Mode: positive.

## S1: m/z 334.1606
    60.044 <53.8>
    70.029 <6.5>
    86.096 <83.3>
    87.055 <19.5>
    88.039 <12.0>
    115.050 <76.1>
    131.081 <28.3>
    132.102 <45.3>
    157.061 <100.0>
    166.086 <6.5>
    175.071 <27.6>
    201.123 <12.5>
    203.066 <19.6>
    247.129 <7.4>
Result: [M+H]+ of C13H23N3O7; a weak lead is Ser-Asp-Leu, CC(C)CC(NC(=O)C(CC(=O)O)NC(=O)C(N)CO)C(=O)O or something close to it. Likely class: Polypeptides. (p = 0.51). RT = 2.2 min.
Chance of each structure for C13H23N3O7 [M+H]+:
  23% Ser-Asp-Leu, CC(C)CC(NC(=O)C(CC(=O)O)NC(=O)C(N)CO)C(=O)O
  8% Ser-Asp-Ile, CCC(C)C(NC(=O)C(CC(=O)O)NC(=O)C(N)CO)C(=O)O
  69% something else
Annotated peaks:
  247.129 = C10H19N2O5+ (loss of C3H5NO2)
  203.066 = C7H11N2O5+
  201.123 = C9H17N2O3+
  175.071 = C6H11N2O4+
  166.086 = C9H12NO2+
  157.061 = C6H9N2O3+
  132.102 = C6H14NO2+
  131.081 = C5H11N2O2+
  115.050 = C4H7N2O2+
  88.039 = C3H6NO2+
  87.055 = C3H7N2O+
  86.096 = C5H12N+
  70.029 = C3H4NO+
  60.044 = C2H6NO+

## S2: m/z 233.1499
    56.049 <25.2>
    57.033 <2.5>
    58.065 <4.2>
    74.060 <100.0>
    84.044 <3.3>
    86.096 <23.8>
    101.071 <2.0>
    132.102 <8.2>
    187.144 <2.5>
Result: C10H21N2O4+; most likely C10H20N2O4 as [M+H]+. No structure assigned. Likely class: Carboxylic acids and derivatives. (p = 0.99). RT = 2.1 min.
Chance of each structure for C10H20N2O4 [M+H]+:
  30% Threonylleucine, CC(C)CC(NC(=O)C(N)C(C)O)C(=O)O
  10% Thr-Ile, CCC(C)C(NC(=O)C(N)C(C)O)C(=O)O
  60% something else
Annotated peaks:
  132.102 = C6H14NO2+
  86.096 = C5H12N+
  74.060 = C3H8NO+
  58.065 = C3H8N+
  56.049 = C3H6N+

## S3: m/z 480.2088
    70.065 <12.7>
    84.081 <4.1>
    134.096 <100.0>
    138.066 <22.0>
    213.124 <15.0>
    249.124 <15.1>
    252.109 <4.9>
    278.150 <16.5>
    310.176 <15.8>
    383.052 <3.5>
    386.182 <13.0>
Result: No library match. Tentative formulas, best first: C21H30N5O8+, score 0.13. Low-mass fragments fit 138.066 C6H8N3O+, 134.096 C9H12N+, 70.065 C4H8N+. RT = 2.2 min

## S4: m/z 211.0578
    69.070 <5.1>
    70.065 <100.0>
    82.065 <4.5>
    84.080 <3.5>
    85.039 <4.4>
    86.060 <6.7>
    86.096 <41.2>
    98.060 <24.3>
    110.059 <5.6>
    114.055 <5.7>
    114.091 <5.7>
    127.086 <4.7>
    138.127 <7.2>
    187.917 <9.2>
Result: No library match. No confident formula. Low-mass fragments fit 69.070 C5H9+. RT = 2.1 min

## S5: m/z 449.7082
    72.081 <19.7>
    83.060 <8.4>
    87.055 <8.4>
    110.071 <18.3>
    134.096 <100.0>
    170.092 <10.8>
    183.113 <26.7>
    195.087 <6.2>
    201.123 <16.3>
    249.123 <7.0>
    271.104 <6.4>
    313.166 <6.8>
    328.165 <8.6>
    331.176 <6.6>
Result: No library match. No confident formula. Low-mass fragments fit 170.092 C7H12N3O2+, 134.096 C9H12N+, 110.071 C5H8N3+, 87.055 C3H7N2O+, 83.060 C4H7N2+, 72.081 C4H10N+. Commonly read as 110.071 (histidine immonium), though other structures fit. RT = 2.2 min

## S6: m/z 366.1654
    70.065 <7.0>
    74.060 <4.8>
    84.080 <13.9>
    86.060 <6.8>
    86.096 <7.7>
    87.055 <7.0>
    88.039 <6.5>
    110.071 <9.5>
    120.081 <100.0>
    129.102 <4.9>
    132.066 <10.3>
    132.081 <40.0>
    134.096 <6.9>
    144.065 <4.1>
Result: Tentative composition C17H24N3O6+. A better scan would help confirm this. (p = 0.74). RT = 2.2 min.
Chance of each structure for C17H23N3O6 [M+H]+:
  10% CC(NC(=O)CCC(NC(=O)C(N)Cc1ccccc1)C(=O)O)C(=O)O (in silico)
  90% something else
Annotated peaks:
  144.065 = C6H10NO3+
  134.096 = C9H12N+
  132.081 = C9H10N+
  132.066 = C5H10NO3+
  129.102 = C6H13N2O+
  120.081 = C8H10N+
  110.071 = C5H8N3+
  88.039 = C3H6NO2+
  87.055 = C3H7N2O+
  86.096 = C5H12N+
  86.060 = C4H8NO+
  84.080 = C5H10N+
  74.060 = C3H8NO+
  70.065 = C4H8N+

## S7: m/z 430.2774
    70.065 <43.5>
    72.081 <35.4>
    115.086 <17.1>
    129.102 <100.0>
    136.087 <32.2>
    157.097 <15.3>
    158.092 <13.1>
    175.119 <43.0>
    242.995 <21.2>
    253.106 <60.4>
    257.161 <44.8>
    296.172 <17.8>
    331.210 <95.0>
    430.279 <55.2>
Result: C18H36N7O5+; most likely C18H35N7O5 as [M+H]+. No structure assigned. (p = 0.81). RT = 2.1 min.
Annotated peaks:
  430.279 = C18H36N7O5+ (precursor)
  257.161 = C11H21N4O3+
  253.106 = C13H17O5+
  175.119 = C6H15N4O2+
  158.092 = C6H12N3O2+
  157.097 = C7H13N2O2+
  136.087 = C7H10N3+
  129.102 = C6H13N2O+
  115.086 = C5H11N2O+
  72.081 = C4H10N+
  70.065 = C4H8N+

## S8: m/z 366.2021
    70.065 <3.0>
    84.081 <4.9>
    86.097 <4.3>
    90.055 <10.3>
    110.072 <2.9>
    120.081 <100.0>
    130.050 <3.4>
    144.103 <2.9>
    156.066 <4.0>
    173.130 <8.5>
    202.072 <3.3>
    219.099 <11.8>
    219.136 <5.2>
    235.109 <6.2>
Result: Tentative composition C18H28N3O5+. (p = 0.59). RT = 2.2 min.
Chance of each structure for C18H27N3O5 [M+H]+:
  5% Phe-Ser-Ile, CCC(C)C(NC(=O)C(CO)NC(=O)C(N)Cc1ccccc1)C(=O)O
  4% Phe-Ile-Ser, CCC(C)C(NC(=O)C(N)Cc1ccccc1)C(=O)NC(CO)C(=O)O
  4% Phe-Ser-Leu, CC(C)CC(NC(=O)C(CO)NC(=O)C(N)Cc1ccccc1)C(=O)O
  3% Phe-Thr-Val, CC(C)C(NC(=O)C(NC(=O)C(N)Cc1ccccc1)C(C)O)C(=O)O
  84% something else
Annotated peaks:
  219.099 = C11H13N3O2+•
  120.081 = C8H10N+
  90.055 = C3H8NO2+
  86.097 = C5H12N+
  84.081 = C5H10N+

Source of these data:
Sample origin: Amycolatopsis japonicum
MS platform: Orbitrap ID-X
Preparation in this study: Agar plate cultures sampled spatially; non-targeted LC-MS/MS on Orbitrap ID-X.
Setting: agar plate
Study: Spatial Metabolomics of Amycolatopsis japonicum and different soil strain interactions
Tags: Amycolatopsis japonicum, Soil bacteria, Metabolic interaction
